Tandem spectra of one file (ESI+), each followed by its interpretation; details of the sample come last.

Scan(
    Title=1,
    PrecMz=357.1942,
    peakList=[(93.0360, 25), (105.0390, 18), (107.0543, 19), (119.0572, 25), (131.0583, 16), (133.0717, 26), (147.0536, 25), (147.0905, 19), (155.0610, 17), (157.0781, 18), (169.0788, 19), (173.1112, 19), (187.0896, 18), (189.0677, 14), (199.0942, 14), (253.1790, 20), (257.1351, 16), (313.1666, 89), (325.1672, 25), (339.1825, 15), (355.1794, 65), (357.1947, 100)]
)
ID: Formula candidates: C17H30N2O4P+ 0.51. If right, neutral C17H29N2O4P, [M+H]+. If C17H30N2O4P+: assigned ions: 339.1825 C17H28N2O3P+, 325.1672 C16H26N2O3P+, 313.1666 C15H26N2O3P+, 189.0677 C8H14O3P+, 155.0610 C10H7N2+. Precursor loses H2O to 339.1825, CH4O to 325.1672. RT 252 s.

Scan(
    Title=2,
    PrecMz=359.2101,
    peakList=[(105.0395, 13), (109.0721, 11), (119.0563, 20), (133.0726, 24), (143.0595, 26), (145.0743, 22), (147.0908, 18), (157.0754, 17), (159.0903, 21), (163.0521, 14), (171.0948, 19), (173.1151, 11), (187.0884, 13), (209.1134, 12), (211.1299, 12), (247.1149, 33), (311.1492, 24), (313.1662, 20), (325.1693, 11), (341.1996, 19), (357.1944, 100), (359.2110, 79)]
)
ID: Precursor loses H2O to 341.1996. RT 253 s.

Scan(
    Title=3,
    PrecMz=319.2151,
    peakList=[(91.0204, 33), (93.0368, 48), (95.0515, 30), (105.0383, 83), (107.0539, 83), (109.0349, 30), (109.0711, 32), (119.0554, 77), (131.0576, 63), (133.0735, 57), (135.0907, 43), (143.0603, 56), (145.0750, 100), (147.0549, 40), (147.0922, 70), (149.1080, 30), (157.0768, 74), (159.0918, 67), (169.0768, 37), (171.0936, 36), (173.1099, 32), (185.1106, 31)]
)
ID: Small ions: 159.0918 C10H11N2+, 147.0922 C9H11N2+, 143.0603 C9H7N2+. RT 254 s.

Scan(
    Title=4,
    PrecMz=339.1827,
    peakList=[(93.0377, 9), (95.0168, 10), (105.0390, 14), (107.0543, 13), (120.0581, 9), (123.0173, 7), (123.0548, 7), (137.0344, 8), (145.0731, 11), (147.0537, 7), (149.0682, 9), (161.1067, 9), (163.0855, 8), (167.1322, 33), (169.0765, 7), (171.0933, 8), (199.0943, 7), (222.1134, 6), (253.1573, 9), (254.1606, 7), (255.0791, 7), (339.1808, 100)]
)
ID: Small ions: 169.0765 C11H9N2+. RT 256 s.

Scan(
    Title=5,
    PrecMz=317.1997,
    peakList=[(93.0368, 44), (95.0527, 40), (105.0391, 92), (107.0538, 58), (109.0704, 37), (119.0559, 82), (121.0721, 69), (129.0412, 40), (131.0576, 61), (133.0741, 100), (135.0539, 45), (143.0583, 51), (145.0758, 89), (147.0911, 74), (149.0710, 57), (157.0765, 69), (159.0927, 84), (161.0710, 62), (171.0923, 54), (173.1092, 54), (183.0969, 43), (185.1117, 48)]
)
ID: Small ions: 171.0923 C11H11N2+, 157.0765 C10H9N2+, 145.0758 C9H9N2+. RT 257 s.

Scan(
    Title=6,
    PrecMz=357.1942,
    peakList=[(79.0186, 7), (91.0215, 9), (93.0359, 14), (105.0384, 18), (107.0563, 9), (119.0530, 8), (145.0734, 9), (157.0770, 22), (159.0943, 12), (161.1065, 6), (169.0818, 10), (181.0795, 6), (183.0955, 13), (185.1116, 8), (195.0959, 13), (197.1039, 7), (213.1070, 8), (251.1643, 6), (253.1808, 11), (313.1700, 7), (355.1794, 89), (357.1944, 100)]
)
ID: Likely iron adduct ion: FeC15H36NO3Na+. A better scan would help confirm this. (p = 0.69). RT 259 s.

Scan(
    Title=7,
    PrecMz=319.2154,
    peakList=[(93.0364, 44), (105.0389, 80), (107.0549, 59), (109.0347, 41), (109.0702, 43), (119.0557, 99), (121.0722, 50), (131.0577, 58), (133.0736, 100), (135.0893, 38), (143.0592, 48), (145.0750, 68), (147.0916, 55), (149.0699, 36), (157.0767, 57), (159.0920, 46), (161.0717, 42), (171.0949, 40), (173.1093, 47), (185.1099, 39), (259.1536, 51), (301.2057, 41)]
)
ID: Small ions: 159.0920 C10H11N2+, 147.0916 C9H11N2+. RT 261 s.

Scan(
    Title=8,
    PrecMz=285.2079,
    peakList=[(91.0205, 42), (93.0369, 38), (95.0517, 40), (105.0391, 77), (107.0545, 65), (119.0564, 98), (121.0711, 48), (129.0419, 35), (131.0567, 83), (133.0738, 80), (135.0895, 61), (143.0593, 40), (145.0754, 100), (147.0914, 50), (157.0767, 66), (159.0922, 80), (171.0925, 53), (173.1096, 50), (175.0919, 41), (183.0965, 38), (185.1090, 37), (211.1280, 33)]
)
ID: Small ions: 159.0922 C10H11N2+, 147.0914 C9H11N2+. RT 261 s.

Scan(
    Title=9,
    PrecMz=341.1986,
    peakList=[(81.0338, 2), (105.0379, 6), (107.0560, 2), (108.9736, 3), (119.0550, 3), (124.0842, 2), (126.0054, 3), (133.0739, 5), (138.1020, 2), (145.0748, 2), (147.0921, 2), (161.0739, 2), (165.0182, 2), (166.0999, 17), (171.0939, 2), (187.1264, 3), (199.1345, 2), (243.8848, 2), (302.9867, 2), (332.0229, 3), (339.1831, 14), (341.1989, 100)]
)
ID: Small ions: 147.0921 C9H11N2+, 138.1020 C7H12N3+, 81.0338 C5H5O+. RT 262 s.

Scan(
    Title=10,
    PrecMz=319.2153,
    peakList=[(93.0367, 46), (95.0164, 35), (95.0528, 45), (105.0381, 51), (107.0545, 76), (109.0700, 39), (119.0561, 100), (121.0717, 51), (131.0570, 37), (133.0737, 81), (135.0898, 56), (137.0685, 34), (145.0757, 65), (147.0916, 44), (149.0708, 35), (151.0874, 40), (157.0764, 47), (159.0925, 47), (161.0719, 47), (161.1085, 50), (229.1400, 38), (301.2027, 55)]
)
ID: Small ions: 157.0764 C10H9N2+, 147.0916 C9H11N2+, 145.0757 C9H9N2+. RT 262 s.

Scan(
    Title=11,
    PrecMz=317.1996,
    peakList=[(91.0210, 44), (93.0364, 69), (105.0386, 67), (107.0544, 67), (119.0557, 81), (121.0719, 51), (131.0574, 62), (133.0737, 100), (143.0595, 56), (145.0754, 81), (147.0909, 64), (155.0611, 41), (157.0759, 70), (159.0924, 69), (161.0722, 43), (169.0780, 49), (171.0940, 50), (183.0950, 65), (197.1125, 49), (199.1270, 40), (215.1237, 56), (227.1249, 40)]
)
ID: Small ions: 157.0759 C10H9N2+. RT 263 s.

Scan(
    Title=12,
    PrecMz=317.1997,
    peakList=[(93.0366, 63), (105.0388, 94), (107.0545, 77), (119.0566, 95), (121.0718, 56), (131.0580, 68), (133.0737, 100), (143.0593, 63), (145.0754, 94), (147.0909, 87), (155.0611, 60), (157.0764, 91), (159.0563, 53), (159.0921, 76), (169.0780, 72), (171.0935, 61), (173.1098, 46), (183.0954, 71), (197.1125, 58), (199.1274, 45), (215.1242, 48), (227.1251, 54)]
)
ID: Small ions: 159.0921 C10H11N2+, 157.0764 C10H9N2+. RT 265 s.

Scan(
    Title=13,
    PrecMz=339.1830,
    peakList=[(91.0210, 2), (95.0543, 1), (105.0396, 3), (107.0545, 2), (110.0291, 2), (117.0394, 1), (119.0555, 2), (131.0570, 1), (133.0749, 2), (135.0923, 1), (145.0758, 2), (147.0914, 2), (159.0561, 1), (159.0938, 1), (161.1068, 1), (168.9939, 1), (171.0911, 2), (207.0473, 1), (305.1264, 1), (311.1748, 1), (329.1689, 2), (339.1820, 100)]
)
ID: Small ions: 171.0911 C11H11N2+, 161.1068 C10H13N2+, 147.0914 C9H11N2+, 145.0758 C9H9N2+. RT 265 s.

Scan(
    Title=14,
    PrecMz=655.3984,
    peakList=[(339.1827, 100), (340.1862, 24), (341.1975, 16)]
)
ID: The ion is C40H56NaO6+. RT 270 s.

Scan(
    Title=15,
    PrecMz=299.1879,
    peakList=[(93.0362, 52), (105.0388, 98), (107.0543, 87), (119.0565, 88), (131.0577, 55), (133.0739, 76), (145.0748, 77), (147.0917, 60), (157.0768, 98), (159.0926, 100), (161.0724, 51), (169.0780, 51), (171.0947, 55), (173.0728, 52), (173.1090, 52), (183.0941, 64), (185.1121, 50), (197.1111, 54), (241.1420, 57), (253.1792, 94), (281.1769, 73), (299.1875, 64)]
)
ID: Precursor loses H2O to 281.1769. Small ions: 147.0917 C9H11N2+. RT 270 s.

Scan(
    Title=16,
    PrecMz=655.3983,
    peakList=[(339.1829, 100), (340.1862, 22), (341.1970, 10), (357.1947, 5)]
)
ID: The ion is C40H56NaO6+. RT 271 s.

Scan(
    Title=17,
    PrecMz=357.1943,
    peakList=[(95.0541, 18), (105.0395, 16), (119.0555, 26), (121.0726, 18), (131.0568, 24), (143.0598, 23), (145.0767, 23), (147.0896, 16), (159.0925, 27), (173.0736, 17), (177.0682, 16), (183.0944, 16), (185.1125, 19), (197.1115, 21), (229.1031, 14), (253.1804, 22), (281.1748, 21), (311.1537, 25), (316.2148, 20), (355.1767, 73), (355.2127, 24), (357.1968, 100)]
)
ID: Small ions: 143.0598 C9H7N2+. RT 271 s.

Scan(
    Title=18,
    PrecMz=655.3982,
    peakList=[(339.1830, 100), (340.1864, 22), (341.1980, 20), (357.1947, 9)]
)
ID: Best ion formula, uncertain: C40H56NaO6+. RT 273 s.

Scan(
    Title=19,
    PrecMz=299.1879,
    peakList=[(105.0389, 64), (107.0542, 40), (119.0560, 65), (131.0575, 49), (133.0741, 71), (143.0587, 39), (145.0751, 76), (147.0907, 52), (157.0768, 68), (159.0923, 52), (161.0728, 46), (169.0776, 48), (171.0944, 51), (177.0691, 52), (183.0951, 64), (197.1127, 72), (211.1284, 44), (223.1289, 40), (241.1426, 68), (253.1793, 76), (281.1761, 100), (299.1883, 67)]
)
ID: Precursor loses H2O to 281.1761. RT 273 s.

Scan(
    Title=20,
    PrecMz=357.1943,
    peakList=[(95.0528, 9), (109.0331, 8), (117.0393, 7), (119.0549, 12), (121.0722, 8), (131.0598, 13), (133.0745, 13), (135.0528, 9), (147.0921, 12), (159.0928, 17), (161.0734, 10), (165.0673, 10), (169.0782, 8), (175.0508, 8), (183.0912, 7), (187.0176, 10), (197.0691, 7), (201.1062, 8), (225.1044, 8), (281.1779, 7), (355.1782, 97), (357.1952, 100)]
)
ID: Formula candidates: C17H30N2O4P+ 0.33. Small ions: 147.0921 C9H11N2+, 131.0598 C8H7N2+. RT 274 s.

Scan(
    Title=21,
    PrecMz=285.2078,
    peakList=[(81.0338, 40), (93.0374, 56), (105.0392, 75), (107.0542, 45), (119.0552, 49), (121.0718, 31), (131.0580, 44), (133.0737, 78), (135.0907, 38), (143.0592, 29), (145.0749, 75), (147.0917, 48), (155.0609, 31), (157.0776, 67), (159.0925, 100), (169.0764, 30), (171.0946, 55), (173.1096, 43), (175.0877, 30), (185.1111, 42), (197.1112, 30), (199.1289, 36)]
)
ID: Small ions: 169.0764 C11H9N2+, 155.0609 C10H7N2+, 147.0917 C9H11N2+, 81.0338 C5H5O+. RT 275 s.

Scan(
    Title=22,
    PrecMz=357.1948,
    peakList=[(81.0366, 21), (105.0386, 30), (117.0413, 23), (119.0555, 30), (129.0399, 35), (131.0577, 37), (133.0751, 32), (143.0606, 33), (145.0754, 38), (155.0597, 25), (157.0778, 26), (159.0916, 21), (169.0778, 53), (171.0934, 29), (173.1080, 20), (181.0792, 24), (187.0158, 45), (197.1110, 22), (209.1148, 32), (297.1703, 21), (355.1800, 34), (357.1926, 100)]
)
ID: Small ions: 159.0916 C10H11N2+, 145.0754 C9H9N2+, 143.0606 C9H7N2+. RT 278 s.

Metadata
Organism or sample type: Sarcophyton glaucum
Instrument: maXis
Preparation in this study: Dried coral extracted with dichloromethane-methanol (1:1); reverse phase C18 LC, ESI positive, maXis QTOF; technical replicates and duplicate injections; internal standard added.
This injection: latitude and longitude as deposited: 7.54 N, 134.47 E; setting: West Channel; extract: dichloromethane-methanol (1:1); material: soft coral crude extract; strain: S. glaucum clade F; method: C18 reverse phase, ESI positive, maXis
Project: Sarcophyton coral samples from Palau
